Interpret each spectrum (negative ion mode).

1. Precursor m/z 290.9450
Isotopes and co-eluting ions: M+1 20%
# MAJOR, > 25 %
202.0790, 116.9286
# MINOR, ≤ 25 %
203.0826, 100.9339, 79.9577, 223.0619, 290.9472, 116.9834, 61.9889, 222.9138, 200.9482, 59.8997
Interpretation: Likely metal adduct ion. Observed at 0.7 min. Energy setting: 40.

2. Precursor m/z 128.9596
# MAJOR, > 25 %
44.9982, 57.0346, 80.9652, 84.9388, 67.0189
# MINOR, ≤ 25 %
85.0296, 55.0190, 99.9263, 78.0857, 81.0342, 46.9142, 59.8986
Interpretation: No formula scored well. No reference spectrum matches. The spectrum may be mixed. Observed at 0.7 min. Energy setting: 40.

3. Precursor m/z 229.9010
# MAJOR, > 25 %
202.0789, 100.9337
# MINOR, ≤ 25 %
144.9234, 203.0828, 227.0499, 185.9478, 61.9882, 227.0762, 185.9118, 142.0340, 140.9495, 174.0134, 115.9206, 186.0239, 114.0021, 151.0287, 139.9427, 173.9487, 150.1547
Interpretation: Likely inorganic or metal-containing ion. The spectrum may be mixed. Observed at 0.8 min. Energy setting: 40.

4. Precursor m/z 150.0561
# MAJOR, > 25 %
108.0455 [C6H6NO- (C2H2O lost)]
# MINOR, ≤ 25 %
150.0562 [C8H8NO2- (precursor)]
Interpretation: Likely formula C8H9NO2 ([M-H]-, ion C8H8NO2-). This scan alone may not settle the call. Observed at 0.8 min. Energy setting: 40.
Possible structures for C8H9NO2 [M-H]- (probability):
0.11 2-Acetamidophenol, CC(=O)Nc1ccccc1O
0.89 something else

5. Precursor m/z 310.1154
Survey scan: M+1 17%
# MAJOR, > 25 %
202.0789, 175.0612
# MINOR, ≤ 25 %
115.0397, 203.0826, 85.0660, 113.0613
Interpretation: Small ions: 115.0397 C5H7O3-, 113.0613 C6H9O2-, 85.0660 C5H9O-. No formula scored well. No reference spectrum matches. Observed at 0.8 min. Energy setting: 40.

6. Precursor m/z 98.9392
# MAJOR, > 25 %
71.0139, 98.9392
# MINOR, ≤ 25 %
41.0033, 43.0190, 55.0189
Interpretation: No formula scored well. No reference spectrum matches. The spectrum may be mixed. Observed at 0.8 min. Energy setting: 40.

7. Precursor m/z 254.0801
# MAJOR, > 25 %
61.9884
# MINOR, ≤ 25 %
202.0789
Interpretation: Best ion formula, uncertain: C9H17ClNO5-. The spectrum may be mixed. Observed at 0.8 min. Energy setting: 40.

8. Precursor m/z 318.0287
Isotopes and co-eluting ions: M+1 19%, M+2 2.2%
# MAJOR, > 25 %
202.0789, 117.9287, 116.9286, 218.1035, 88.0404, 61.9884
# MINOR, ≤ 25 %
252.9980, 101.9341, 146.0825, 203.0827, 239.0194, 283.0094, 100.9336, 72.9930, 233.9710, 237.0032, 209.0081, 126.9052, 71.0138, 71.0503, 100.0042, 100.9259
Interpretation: Small ions: 100.0042 C3H2NO3-, 88.0404 C3H6NO2-, 72.9930 C2HO3-, 71.0503 C4H7O-, 71.0138 C3H3O2-. No formula scored well. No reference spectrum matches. Observed at 0.8 min. Energy setting: 40.

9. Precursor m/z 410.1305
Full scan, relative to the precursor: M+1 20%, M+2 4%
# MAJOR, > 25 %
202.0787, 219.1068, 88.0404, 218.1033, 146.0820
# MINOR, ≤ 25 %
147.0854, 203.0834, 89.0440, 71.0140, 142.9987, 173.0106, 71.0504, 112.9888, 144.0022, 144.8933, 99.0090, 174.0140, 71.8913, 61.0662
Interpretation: Small ions: 146.0820 C6H12NO3-, 142.9987 C5H3O5-, 88.0404 C3H6NO2-, 71.0504 C4H7O-, 71.0140 C3H3O2-. No formula scored well. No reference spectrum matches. Observed at 0.8 min. Energy setting: 40.

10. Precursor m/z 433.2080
# MAJOR, > 25 %
313.0719, 387.2026 [C19H31O8- (CH2O2 lost)], 202.0789, 119.0504 [C8H7O-], 343.0822
# MINOR, ≤ 25 %
193.0143 [C9H5O5-], 59.0139 [C2H3O2-], 203.0835, 71.0140 [C3H3O2-], 125.0245 [C6H5O3-], 271.0619, 101.0245 [C4H5O3-], 227.0706 [C14H11O3-], 151.0040, 165.0200 [C8H5O4-], 89.0245 [C3H5O3-], 137.0255, 163.0037, 85.0299 [C4H5O2-], 149.0249 [C8H5O3-], 83.0141 [C4H3O2-], 113.0249
Interpretation: Best ion formula, uncertain: C20H33O10-. Observed at 0.8 min. Energy setting: 40.

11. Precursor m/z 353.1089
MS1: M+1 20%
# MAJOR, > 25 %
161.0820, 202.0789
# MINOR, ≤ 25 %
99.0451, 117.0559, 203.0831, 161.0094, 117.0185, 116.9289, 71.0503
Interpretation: Small ions: 161.0820 C7H13O4-, 117.0559 C5H9O3-, 99.0451 C5H7O2-. No formula scored well. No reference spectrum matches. Observed at 0.8 min. Energy setting: 40.

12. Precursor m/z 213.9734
# MAJOR, > 25 %
78.9189 [Br- (C5H5N5 lost)], 202.0787
# MINOR, ≤ 25 %
203.0820
Interpretation: Likely formula C5H6BrN5 ([M-H]-, ion C5H5BrN5-). Observed at 0.9 min. Energy setting: 40.

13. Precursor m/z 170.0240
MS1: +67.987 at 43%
# MAJOR, > 25 %
134.0474 [C5H4N5- (HCl lost)]
# MINOR, ≤ 25 %
107.0374, 139.5703, 91.4601, 46.6819, 55.4008, 63.4997, 55.7964
Interpretation: Tentatively Adenine, Nc1nc[nH]c2ncnc1-2 (C5H5N5, [M+Cl]-). Observed at 0.9 min. Energy setting: 40.
Possible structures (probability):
0.52 Adenine, Nc1nc[nH]c2ncnc1-2 as [M+Cl]-
0.12 6-chloro-6,7-dihydro-3H-purin-2-amine, NC1=NC(Cl)c2[nH]cnc2N1 as [M-H]-
0.07 2-Aminopurine, Nc1ncc2[nH]cnc2n1 as [M+Cl]-
0.29 something else

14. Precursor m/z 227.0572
# MAJOR, > 25 %
99.0088 [C4H3O3- (C6H8O3 lost)], 112.9881 [C4HO4- (C6H10O2 lost)], 111.0088 [C5H3O3- (C5H8O3 lost)], 173.0092 [C6H5O6- (C4H6 lost)]
# MINOR, ≤ 25 %
129.0194 [C5H5O4- (C5H6O2 lost)], 202.0789, 71.0139 [C3H3O2- (C7H8O4 lost)], 57.0346 [C3H5O- (C7H6O5 lost)], 85.0295 [C4H5O2- (C6H6O4 lost)], 142.9987 [C5H3O5- (C5H8O lost)], 83.0138 [C4H3O2- (C6H8O4 lost)], 191.0196, 73.0296 [C3H5O2- (C7H6O4 lost)], 203.0835
Interpretation: Best ion formula, uncertain: C10H11O6-. Observed at 0.9 min. Energy setting: 40.

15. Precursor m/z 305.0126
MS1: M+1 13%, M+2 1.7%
# MAJOR, > 25 %
112.9856 [C2F3O2- (C6H8O7 lost)], 68.9958 [CF3-], 202.0788, 113.9890
# MINOR, ≤ 25 %
203.0826, 69.9991
Interpretation: Likely formula C6H8O7 ([M+CF3COO]-, ion C8H8F3O9-). This ion alone may not settle the call. Observed at 0.9 min. Energy setting: 40.

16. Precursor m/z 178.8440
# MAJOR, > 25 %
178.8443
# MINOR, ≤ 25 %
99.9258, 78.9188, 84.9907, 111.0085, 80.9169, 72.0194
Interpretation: Likely inorganic or metal-containing ion. Observed at 0.9 min. Energy setting: 40.

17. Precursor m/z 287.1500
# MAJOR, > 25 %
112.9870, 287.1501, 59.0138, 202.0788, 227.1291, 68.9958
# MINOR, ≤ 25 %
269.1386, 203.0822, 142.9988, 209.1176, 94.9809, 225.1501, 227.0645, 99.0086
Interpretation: Best ion formula, uncertain: C14H23O6-. The spectrum may be mixed. Observed at 0.9 min. Energy setting: 40.

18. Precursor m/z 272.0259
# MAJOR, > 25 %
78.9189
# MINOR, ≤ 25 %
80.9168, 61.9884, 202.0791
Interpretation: Likely inorganic or metal-containing ion. The spectrum may be mixed. Observed at 0.9 min. Energy setting: 40.

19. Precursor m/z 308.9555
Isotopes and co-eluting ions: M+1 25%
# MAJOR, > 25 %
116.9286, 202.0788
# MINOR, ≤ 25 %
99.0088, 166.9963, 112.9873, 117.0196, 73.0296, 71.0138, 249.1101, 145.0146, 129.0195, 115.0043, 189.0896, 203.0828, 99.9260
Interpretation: Small ions: 99.0088 C4H3O3-, 73.0296 C3H5O2-, 71.0138 C3H3O2-. No formula scored well. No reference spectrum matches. Observed at 0.9 min. Energy setting: 40.

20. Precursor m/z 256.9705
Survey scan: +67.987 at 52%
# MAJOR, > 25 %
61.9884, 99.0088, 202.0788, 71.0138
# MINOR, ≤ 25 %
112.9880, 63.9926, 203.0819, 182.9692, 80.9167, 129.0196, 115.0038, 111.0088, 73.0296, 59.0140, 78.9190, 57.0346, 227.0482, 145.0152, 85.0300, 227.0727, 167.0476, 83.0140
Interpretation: Losses from the precursor: C2H2O3 to 182.9692. Small ions: 115.0038 C4H3O4-, 99.0088 C4H3O3-, 73.0296 C3H5O2-, 71.0138 C3H3O2-, 59.0140 C2H3O2-. No formula scored well. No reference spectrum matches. Observed at 0.9 min. Energy setting: 40.

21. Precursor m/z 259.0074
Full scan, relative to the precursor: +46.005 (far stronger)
# MAJOR, > 25 %
202.0790, 99.0088 [C4H3O3- (C3H3F3O4 lost)]
# MINOR, ≤ 25 %
129.0191 [C5H5O4- (C2HF3O3 lost)], 71.0137 [C3H3O2- (C4H3F3O5 lost)], 166.9960 [C5H2F3O3- (C2H4O4 lost)], 61.9885, 203.0830, 87.0088 [C3H3O3- (C4H3F3O4 lost)], 59.0139 [C2H3O2- (C5H3F3O5 lost)], 80.9167, 57.0346 [C3H5O-], 112.9884, 111.0090, 115.0030 [C4H3O4- (C3H3F3O3 lost)]
Interpretation: Best ion formula, uncertain: C7H6F3O7-. This ion alone may not settle the call. Observed at 0.9 min. Energy setting: 40.

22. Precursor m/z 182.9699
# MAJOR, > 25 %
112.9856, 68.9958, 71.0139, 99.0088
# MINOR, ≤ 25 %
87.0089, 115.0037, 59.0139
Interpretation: Small ions: 115.0037 C4H3O4-, 99.0088 C4H3O3-, 87.0089 C3H3O3-, 71.0139 C3H3O2-. No formula scored well. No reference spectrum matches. The spectrum may be mixed. Observed at 0.9 min. Energy setting: 40.

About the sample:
Mass spectrometer: Thermo Orbitrap Exploris 240
Run details: run type: pooled QC; treatment factor: No Treatment; chromatography: HILIC; Acquity BEH (50 mm length × 2.1 mm i.d. 1.7 µm particle size); material: Plant; tissue factor: Pooled Sample
Title: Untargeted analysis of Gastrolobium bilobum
